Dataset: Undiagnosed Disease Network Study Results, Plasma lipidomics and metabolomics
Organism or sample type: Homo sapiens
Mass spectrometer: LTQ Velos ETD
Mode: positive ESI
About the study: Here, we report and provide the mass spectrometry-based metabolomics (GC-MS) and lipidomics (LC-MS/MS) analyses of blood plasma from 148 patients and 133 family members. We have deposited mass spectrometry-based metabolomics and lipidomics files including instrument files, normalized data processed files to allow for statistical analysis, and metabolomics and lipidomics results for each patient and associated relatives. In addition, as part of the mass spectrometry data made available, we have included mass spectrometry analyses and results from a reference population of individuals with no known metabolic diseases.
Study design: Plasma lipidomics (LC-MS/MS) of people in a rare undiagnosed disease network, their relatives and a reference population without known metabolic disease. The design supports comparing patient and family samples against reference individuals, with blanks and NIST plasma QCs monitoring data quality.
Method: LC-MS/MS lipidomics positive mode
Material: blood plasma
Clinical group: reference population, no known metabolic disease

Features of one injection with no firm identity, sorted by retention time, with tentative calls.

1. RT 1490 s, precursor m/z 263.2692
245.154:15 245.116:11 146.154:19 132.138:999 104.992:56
Best ion formula, uncertain: C14H35N2O2+.
Peaks:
  132.138 = C7H18NO+

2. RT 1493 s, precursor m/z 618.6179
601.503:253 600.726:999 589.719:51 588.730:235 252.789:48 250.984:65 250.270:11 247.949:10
The ion is C41H80NO2+. A better scan would help confirm this. Much of the strong signal is not assigned to this ion.

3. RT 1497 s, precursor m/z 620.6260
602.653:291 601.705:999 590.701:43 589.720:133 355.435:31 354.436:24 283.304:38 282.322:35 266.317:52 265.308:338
Likely inorganic or metal-containing ion. A better scan would help confirm this.
